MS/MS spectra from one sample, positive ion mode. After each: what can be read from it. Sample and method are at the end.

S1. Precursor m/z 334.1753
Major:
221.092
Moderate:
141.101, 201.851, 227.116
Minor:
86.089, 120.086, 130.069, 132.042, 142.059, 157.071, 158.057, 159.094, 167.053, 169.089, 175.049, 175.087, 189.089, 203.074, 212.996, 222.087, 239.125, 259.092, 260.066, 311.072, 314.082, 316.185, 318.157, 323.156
Ion formula probably C17H24N3O4+. Estimated probability 0.53. RT 141 s.
Assigned peaks: 141.101 = C7H13N2O+; 175.049 = C9H7N2O2+; 221.092 = C11H13N2O3+; 222.087 = C10H12N3O3+

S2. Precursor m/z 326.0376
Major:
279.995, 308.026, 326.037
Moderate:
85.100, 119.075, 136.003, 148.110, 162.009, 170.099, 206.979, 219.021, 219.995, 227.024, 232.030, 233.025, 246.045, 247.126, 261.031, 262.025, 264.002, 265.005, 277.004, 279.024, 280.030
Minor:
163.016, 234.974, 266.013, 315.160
Likely Urothion, CSc1c(C(O)CO)sc2nc3nc(N)[nH]c(=O)c3nc12 (C11H11N5O3S2, [M+H]+). Estimated probability 0.73. RT 145 s.
Assigned peaks: 163.016 = C4H7N2O3S+; 219.021 = C10H7N2O2S+; 233.025 = C10H7N3O2S+•; 261.031 = C10H7N5O2S+•; 279.024 = C10H9N5OS2+•; 279.995 = C9H6N5O2S2+; 280.030 = C10H10N5OS2+; 308.026 = C11H10N5O2S2+; 326.037 = C11H12N5O3S2+ precursor
Possible structures for C11H11N5O3S2 [M+H]+ (probability): 0.73 Urothion, CSc1c(C(O)CO)sc2nc3nc(N)[nH]c(=O)c3nc12; 0.27 not listed

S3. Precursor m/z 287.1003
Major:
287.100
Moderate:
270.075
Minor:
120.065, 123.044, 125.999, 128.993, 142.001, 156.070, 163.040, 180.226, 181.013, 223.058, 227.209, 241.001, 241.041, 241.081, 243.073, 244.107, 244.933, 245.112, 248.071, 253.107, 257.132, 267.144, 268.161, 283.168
Composition C13H16N2NaO4+; not identified further. This scan alone may not settle the call. RT 151 s.

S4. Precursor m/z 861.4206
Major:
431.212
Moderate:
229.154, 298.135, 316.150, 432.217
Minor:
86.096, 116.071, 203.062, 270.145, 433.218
Possibly a dimer of the ion at 431.212. Fragments with one fitting formula: 116.071 C5H10NO2+, 86.096 C5H12N+. No formula scored well. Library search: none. RT 155 s.

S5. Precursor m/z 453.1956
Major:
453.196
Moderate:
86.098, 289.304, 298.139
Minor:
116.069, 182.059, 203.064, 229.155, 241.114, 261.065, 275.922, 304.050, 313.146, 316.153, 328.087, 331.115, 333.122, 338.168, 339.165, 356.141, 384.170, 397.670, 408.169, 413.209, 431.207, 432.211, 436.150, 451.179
Ion C18H30N4NaO8+, likely [M+Na]+ of C18H30N4O8; structure open. Class: Polypeptides. This ion alone may not settle the call. Estimated probability 0.92. RT 155 s.
Assigned peaks: 116.069 = C5H10NO2+; 182.059 = C12H8NO+; 203.064 = C5H12N2NaO5+; 229.155 = C14H22NaO+; 298.139 = C13H20N3O5+; 313.146 = C11H22N4NaO5+; 316.153 = C16H20N4O3+•; 328.087 = C11H17N2NaO8+•; 331.115 = C16H17N3O5+•; 339.165 = C15H23N4O5+; 356.141 = C13H23N3NaO7+; 453.196 = C18H30N4NaO8+ precursor

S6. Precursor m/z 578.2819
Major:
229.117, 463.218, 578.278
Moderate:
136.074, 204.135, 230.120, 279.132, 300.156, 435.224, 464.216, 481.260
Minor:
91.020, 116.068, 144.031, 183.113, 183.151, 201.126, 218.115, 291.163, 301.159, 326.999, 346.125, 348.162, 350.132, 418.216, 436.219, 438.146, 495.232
Ion formula probably C27H40N5O9+. Estimated probability 0.80. RT 165 s.
Assigned peaks: 183.113 = C9H15N2O2+; 201.126 = C14H17O+; 229.117 = C10H17N2O4+; 279.132 = C14H19N2O4+; 350.132 = C16H20N3O6+; 418.216 = C18H32N3O8+; 464.216 = C26H30N3O5+; 495.232 = C24H35N2O9+; 578.278 = C27H40N5O9+ precursor
Possible structures for C27H39N5O9 [M+H]+ (probability): 0.09 CC(NC(=O)C(NC(=O)C(N)CCC(=O)O)C(C)C)C(=O)NC(Cc1ccc(O)cc1)C(=O)N1CCCC1C(=O)O (in silico); 0.05 CC(NC(=O)C(CCC(=O)O)NC(=O)C(N)C(C)C)C(=O)NC(Cc1ccc(O)cc1)C(=O)N1CCCC1C(=O)O (in silico); 0.05 CC(C)CC(NC(=O)C(CC(=O)O)NC(=O)C(N)Cc1ccc(O)cc1)C(=O)NC(C)C(=O)N1CCCC1C(=O)O; 0.81 not listed

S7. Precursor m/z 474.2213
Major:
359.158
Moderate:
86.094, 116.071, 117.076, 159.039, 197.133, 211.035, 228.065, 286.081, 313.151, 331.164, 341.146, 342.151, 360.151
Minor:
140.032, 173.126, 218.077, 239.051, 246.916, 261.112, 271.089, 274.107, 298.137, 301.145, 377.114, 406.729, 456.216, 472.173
Fragments with one fitting formula: 116.071 C5H10NO2+. No formula scored well. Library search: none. RT 165 s.

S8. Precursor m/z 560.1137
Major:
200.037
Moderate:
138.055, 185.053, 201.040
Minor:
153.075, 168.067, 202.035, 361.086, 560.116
Ion C22H24F2N3O10S+, likely [M+H]+ of C22H23F2N3O10S; structure open. Estimated probability 0.72. RT 176 s.
Assigned peaks: 153.075 = C5H13O5+; 168.067 = C5H11FNO4+; 185.053 = C8H10FN2S+; 202.035 = C4H9FNO7+; 560.116 = C22H24F2N3O10S+ precursor
Possible structures for C22H23F2N3O10S [M+H]+ (probability): 0.17 COc1ccnc(CS(=O)c2nc3ccc(OC(F)F)cc3n2C2OC(C(=O)O)C(O)C(O)C2O)c1OC (in silico); 0.83 not listed

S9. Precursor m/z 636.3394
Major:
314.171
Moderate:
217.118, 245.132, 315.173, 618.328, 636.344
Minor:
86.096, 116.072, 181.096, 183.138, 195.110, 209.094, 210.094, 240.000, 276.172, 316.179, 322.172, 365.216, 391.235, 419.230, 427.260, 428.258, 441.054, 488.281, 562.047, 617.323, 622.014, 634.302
Precursor loses H2O to 618.328. Tentative formulas, best first: C37H47N3NaO5+, score 0.09. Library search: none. RT 177 s.

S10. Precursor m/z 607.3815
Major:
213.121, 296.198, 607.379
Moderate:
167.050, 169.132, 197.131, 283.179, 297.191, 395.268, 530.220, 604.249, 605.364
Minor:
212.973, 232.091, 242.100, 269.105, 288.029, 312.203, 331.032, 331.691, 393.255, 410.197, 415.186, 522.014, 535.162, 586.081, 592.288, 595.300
Ion formula probably C30H51N6O7+. Estimated probability 0.56. RT 178 s.
Assigned peaks: 169.132 = C9H17N2O+; 197.131 = C15H17+; 213.121 = C8H15N5O2+•; 232.091 = C8H14N3O5+; 283.179 = C18H23N2O+; 395.268 = C25H35N2O2+; 607.379 = C30H51N6O7+ precursor
Possible structures for C30H50N6O7 [M+H]+ (probability): 0.32 CC(C)C(NC(=O)C1CCCN1)C(=O)NC(C(=O)NC(C(=O)N1CCCC1C(=O)N1CCCC1C(=O)O)C(C)C)C(C)C; 0.68 not listed

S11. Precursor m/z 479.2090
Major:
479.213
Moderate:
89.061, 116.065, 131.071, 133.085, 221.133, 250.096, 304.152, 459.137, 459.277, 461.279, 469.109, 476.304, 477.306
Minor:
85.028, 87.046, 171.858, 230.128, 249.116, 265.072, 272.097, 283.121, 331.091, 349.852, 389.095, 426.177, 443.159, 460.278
Fragments with one fitting formula: 133.085 C6H13O3+, 85.028 C4H5O2+. Often a marker: 133.085 (polyethylene glycol unit); isomers are possible. No formula scored well. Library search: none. RT 179 s.

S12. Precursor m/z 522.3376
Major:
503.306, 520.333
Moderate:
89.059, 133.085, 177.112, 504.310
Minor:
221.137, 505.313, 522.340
Fragments with one fitting formula: 133.085 C6H13O3+, 89.059 C4H9O2+. Often a marker: 133.085 (polyethylene glycol unit), 89.059 (polyethylene glycol unit); isomers are possible. No formula scored well. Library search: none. RT 181 s.

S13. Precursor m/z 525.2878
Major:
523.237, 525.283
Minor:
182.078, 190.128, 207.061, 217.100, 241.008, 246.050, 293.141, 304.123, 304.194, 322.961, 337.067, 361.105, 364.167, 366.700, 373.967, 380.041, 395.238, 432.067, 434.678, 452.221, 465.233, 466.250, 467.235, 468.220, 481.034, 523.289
Ion formula probably C22H46NaO12+. This ion alone may not settle the call. RT 184 s.

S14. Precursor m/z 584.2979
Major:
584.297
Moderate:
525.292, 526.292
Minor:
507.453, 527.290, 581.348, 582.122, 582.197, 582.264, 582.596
Tentative formulas, best first: C29H47NO9P+, score 0.28. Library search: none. RT 187 s.

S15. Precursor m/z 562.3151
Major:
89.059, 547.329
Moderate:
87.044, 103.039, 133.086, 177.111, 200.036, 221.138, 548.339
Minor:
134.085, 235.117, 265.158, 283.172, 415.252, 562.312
Fragments with one fitting formula: 133.086 C6H13O3+, 103.039 C4H7O3+, 89.059 C4H9O2+, 87.044 C4H7O2+. Often a marker: 133.086 (polyethylene glycol unit), 89.059 (polyethylene glycol unit); isomers are possible. No formula scored well. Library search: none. RT 188 s.

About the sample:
Sample origin: Homo sapiens
Acquired on: maXis impact HD
Preparation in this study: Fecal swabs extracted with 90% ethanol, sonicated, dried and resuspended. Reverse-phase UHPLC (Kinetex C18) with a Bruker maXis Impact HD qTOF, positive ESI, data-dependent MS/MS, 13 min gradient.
Extract: 90% ethanol-water
Material: stool (fecal swab)
Method: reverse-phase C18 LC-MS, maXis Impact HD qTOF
Project: American Gut Phase 1 - Metabolomics
